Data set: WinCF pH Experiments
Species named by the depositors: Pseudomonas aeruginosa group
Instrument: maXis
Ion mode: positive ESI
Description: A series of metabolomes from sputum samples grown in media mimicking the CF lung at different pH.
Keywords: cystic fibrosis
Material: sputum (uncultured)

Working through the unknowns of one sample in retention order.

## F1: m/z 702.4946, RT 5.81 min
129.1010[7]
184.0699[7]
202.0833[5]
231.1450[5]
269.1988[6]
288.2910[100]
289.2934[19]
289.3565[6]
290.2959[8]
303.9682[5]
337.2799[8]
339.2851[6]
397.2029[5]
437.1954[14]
Best ion formula, uncertain: C41H68NO8+. This scan alone may not settle the call. Confidence 0.81.
Assigned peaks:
  288.2910: C17H38NO2+

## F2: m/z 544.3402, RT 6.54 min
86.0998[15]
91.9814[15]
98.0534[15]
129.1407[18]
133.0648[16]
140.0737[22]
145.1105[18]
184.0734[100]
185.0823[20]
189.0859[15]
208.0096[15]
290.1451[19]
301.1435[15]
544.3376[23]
Best ion formula, uncertain: C28H51NO7P+. Confidence 0.81.
Assigned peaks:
  544.3376: C28H51NO7P+ precursor
  301.1435: C14H24NO4P+•
  185.0823: C12H11NO+•
  184.0734: C5H15NO4P+
  133.0648: C9H9O+

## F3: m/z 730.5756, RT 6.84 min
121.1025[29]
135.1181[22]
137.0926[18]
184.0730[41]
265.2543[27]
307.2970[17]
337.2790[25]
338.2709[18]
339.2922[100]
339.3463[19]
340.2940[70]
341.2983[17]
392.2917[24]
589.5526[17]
Best ion formula, uncertain: C41H81NO7P+. This scan alone may not settle the call.

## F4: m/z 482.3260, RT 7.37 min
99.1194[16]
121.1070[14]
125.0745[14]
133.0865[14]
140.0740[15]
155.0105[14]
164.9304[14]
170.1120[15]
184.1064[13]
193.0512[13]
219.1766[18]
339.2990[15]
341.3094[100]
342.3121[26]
By mass alone: 133.0865 C6H13O3+. No confident formula. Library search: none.

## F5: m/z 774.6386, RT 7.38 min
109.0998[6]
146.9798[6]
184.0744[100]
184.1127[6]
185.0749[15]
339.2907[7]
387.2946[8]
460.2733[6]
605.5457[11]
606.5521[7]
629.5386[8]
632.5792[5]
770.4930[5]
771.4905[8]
Probably PC O-36:1, C44H88NO7P, as [M+H]+. Confidence 0.85.
Assigned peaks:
  605.5457: C39H73O4+ (C5H16NO3P lost)
  339.2907: C21H39O3+
  184.1127: C13H14N+
  184.0744: C12H10NO+

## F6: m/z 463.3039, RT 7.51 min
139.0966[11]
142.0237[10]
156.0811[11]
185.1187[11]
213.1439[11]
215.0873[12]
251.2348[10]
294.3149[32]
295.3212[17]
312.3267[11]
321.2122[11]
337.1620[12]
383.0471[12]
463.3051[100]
By mass alone: 156.0811 C11H10N+. No confident formula. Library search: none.

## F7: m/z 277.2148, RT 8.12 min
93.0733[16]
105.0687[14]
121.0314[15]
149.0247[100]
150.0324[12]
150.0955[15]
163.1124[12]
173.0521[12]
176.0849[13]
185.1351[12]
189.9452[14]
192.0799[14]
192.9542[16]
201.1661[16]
No confident formula. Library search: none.

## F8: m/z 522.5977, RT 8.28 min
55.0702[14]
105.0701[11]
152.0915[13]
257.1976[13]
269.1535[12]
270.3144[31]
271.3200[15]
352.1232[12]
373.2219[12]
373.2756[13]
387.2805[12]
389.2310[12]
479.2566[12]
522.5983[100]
Best ion formula, uncertain: C36H76N+. Much of the strong signal is not assigned to this ion.
